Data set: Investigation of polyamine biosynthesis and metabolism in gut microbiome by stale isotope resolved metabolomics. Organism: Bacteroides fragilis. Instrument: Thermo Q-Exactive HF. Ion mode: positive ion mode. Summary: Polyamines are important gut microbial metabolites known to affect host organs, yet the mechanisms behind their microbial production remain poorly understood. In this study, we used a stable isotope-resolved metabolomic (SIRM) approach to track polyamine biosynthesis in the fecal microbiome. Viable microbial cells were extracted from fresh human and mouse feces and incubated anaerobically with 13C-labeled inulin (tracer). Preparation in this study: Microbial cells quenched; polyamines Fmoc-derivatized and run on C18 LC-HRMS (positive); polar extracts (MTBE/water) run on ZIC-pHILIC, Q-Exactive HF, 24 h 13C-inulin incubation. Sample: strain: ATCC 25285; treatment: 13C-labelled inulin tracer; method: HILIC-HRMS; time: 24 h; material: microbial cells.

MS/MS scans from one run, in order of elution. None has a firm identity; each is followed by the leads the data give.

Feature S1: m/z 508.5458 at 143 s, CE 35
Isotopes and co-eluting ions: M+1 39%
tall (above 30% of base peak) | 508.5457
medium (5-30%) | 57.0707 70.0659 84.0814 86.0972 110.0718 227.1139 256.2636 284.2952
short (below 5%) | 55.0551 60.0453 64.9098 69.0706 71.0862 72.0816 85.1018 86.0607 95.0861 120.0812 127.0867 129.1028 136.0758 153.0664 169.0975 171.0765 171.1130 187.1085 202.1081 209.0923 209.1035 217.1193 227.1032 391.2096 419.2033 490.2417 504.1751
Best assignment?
Best ion formula, uncertain: C34H70NO+. Estimated probability 0.50.
Annotated peaks: 508.5457 C34H70NO+ (precursor); 284.2952 C18H38NO+; 256.2636 C16H34NO+; 95.0861 C7H11+; 86.0972 C5H12N+; 86.0607 C4H8NO+; 85.1018 C6H13+; 84.0814 C5H10N+; 72.0816 C4H10N+; 71.0862 C5H11+; 70.0659 C4H8N+; 69.0706 C5H9+; 60.0453 C2H6NO+; 57.0707 C4H9+; 55.0551 C4H7+

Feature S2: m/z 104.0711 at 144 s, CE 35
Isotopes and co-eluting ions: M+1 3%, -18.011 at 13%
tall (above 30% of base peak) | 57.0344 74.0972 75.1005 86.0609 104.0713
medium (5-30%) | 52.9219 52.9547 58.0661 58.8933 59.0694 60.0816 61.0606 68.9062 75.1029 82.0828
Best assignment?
Ion formula C4H10NO2+; adduct and structure open. Possibly formed in the source.

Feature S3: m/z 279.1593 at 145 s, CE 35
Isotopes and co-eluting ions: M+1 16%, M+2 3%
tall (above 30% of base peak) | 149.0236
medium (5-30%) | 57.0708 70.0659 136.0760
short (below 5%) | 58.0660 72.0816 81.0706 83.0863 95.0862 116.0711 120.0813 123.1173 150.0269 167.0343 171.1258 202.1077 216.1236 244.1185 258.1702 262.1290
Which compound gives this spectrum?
Ion formula C16H23O4+; adduct and structure open. Class: Benzene and substituted derivatives. This scan alone may not settle the call. Estimated probability 0.98.
Annotated peaks: 149.0236 C8H5O3+; 57.0708 C4H9+
Chance of each structure for C16H22O4 [M+H]+: Diisobutyl phthalate, CC(C)COC(=O)c1ccccc1C(=O)OCC(C)C 0.18; Dibutyl phthalate, CCCCOC(=O)c1ccccc1C(=O)OCCCC 0.12; Octyl hydrogen phthalate, CCCCCCCCOC(=O)c1ccccc1C(=O)O 0.05; none of these 0.65

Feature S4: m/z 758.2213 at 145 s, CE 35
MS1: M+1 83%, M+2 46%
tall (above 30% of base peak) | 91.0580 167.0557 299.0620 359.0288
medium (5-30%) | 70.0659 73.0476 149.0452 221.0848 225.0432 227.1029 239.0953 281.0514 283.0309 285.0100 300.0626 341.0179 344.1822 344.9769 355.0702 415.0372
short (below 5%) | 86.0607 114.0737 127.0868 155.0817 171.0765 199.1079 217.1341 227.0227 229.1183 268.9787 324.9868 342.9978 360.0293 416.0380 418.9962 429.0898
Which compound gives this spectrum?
Low-mass fragments fit 149.0452 C5H9O5+, 70.0659 C4H8N+.

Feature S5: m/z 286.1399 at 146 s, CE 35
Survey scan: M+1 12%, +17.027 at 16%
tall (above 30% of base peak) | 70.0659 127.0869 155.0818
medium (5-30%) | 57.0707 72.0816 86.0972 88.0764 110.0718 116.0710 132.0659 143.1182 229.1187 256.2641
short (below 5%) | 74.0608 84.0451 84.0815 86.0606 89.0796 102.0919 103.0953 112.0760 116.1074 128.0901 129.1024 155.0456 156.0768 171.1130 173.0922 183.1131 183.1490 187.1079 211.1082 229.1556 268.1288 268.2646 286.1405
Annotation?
Tentatively Glycyl-prolyl-hydroxyproline, NCC(=O)N1CCCC1C(=O)N1CC(O)CC1C(=O)O or a related isomer (C12H19N3O5, [M+H]+). Estimated probability 0.52.
Annotated peaks: 286.1405 C12H20N3O5+ (precursor); 229.1187 C10H17N2O4+ (C2H3NO lost); 155.0818 C7H11N2O2+; 143.1182 C7H15N2O+; 132.0659 C5H10NO3+; 127.0869 C6H11N2O+; 116.0710 C5H10NO2+; 110.0718 C5H8N3+; 102.0919 C5H12NO+; 88.0764 C4H10NO+; 86.0972 C5H12N+; 72.0816 C4H10N+; 70.0659 C4H8N+; 57.0707 C4H9+
Chance of each structure for C12H19N3O5 [M+H]+: Glycyl-prolyl-hydroxyproline, NCC(=O)N1CCCC1C(=O)N1CC(O)CC1C(=O)O 0.44; Gly-Pro-Hyp, NCC(=O)N1CCCC1C(=O)N1CCC(O)C1C(=O)O 0.03; none of these 0.53

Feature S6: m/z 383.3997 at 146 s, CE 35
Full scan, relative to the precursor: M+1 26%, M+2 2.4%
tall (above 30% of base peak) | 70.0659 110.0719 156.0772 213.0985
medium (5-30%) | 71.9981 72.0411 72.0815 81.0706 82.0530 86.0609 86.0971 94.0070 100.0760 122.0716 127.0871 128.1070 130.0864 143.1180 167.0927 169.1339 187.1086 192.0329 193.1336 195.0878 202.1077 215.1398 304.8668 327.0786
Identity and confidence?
Best ion formula, uncertain: C24H51N2O+. Another ion of the same compound would help confirm this.

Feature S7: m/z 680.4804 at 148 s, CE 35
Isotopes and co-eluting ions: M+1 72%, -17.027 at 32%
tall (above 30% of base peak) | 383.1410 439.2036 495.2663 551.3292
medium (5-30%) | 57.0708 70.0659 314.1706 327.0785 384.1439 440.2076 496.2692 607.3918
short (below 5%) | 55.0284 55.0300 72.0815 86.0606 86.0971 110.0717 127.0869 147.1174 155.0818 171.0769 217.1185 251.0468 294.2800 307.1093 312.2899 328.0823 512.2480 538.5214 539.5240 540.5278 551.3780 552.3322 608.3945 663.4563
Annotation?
Likely Tris(2,4-di-tert-butylphenyl)phosphate, CC(C)(C)c1ccc(OP(=O)(Oc2ccc(C(C)(C)C)cc2C(C)(C)C)Oc2ccc(C(C)(C)C)cc2C(C)(C)C)c(C(C)(C)C)c1 (C42H63O4P, [M+NH4]+). Class: Organic phosphoric acids and derivatives. Estimated probability 0.83.
Annotated peaks: 607.3918 C38H56O4P+ (C4H11N lost); 551.3292 C34H48O4P+; 495.2663 C30H40O4P+; 439.2036 C26H32O4P+; 383.1410 C22H24O4P+; 327.0785 C18H16O4P+; 57.0708 C4H9+
Chance of each structure for C42H63O4P [M+NH4]+: Tris(2,4-di-tert-butylphenyl)phosphate, CC(C)(C)c1ccc(OP(=O)(Oc2ccc(C(C)(C)C)cc2C(C)(C)C)Oc2ccc(C(C)(C)C)cc2C(C)(C)C)c(C(C)(C)C)c1 0.83; none of these 0.17

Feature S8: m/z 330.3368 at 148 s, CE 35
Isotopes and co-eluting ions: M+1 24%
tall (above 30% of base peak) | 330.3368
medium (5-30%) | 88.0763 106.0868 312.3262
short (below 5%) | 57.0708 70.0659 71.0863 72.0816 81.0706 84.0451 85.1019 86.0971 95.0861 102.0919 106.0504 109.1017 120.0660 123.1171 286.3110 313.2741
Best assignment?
Ion formula C20H44NO2+; adduct and structure open. Estimated probability 1.00.
Annotated peaks: 330.3368 C20H44NO2+ (precursor); 286.3110 C18H40NO+ (C2H4O lost); 123.1171 C9H15+; 109.1017 C8H13+; 95.0861 C7H11+; 85.1019 C6H13+; 81.0706 C6H9+; 71.0863 C5H11+; 57.0708 C4H9+
